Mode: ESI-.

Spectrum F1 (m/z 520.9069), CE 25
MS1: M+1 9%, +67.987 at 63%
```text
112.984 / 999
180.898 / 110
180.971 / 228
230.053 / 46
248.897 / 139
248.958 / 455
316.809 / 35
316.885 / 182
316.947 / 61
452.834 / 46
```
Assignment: Likely inorganic or metal-containing ion. Confidence 0.80. Observed at 742 s.

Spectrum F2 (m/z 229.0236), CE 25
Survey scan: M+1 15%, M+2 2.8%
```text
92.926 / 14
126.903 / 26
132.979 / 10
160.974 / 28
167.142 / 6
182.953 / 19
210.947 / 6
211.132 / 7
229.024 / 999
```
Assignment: Likely inorganic or metal-containing ion. Confidence 0.80. Observed at 743 s.

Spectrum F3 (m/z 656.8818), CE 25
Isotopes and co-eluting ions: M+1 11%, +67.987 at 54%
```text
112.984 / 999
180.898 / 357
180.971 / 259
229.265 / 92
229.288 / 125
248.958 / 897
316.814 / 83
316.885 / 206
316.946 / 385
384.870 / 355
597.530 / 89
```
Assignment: Likely inorganic or metal-containing ion. Confidence 0.80. Observed at 741 s.

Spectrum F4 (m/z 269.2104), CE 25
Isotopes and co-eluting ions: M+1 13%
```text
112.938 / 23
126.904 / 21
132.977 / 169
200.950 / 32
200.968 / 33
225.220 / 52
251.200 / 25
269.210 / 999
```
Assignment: Ion formula probably C16H29O3-. This scan alone may not settle the call. Observed at 740 s.

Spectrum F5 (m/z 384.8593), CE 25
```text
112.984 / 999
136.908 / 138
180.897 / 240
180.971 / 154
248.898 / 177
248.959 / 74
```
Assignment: Likely inorganic or metal-containing ion. Confidence 0.80. The spectrum may be mixed. Observed at 739 s.

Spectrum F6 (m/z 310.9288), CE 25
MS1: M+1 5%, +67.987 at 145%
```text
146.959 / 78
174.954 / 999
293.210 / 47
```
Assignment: Likely inorganic or metal-containing ion. Confidence 0.80. Observed at 740 s.

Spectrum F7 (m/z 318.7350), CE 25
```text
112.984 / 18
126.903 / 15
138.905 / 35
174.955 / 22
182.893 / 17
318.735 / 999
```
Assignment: Likely inorganic or metal-containing ion. Confidence 0.80. Observed at 741 s.

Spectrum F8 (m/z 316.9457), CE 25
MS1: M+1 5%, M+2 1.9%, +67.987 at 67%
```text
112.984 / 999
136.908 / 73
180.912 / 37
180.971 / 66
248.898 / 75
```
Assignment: Likely inorganic or metal-containing ion. Confidence 0.80. Observed at 742 s.

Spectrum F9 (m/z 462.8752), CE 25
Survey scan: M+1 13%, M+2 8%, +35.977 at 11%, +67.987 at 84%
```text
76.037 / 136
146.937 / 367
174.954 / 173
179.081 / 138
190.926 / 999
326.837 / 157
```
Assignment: Likely inorganic or metal-containing ion. Confidence 0.80. Observed at 743 s.

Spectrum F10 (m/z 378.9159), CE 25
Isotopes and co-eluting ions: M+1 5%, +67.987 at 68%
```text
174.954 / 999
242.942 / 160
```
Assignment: Likely inorganic or metal-containing ion. Confidence 0.80. Observed at 740 s.

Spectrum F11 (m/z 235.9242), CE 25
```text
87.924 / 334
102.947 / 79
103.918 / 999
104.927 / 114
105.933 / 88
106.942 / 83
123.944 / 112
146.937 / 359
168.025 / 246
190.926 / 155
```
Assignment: Likely inorganic or metal-containing ion. Confidence 0.80. Observed at 743 s.

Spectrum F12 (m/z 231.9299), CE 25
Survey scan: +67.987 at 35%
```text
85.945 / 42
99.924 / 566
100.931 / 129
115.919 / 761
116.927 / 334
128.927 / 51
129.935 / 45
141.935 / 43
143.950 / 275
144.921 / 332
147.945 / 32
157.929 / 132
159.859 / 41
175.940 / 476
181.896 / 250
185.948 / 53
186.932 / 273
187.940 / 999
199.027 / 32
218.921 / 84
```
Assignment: Likely inorganic or metal-containing ion. Confidence 0.80. Observed at 740 s.

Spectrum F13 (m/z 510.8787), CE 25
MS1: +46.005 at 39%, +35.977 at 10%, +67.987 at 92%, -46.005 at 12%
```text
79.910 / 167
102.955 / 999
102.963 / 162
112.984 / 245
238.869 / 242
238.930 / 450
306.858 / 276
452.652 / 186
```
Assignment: Likely inorganic or metal-containing ion. Confidence 0.80. Observed at 740 s.

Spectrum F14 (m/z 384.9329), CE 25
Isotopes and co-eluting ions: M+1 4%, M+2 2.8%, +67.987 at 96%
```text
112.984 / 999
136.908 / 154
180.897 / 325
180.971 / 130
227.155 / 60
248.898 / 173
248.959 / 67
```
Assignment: Likely inorganic or metal-containing ion. Confidence 0.80. Observed at 741 s.

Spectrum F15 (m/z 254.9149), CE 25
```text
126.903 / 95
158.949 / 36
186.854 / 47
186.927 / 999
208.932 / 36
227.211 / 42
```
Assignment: Likely inorganic or metal-containing ion. Confidence 0.80. The spectrum may be mixed. Observed at 740 s.

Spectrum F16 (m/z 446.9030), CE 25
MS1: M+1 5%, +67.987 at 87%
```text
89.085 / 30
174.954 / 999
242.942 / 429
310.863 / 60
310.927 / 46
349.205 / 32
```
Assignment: Likely inorganic or metal-containing ion. Confidence 0.80. Observed at 742 s.

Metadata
Species: Mus musculus
Instrument: Thermo Q Exactive Plus Orbitrap
Run details: method: negative mode, reversed phase C18; time: 16 weeks; genotype: LBP overexpression knock-in (LBP KI/KI); treatment: normal diet; material: liver; chromatography: Reversed phase; ACQUITY UPLC CSH C18 (100 x 2.1mm,1.7um)
Data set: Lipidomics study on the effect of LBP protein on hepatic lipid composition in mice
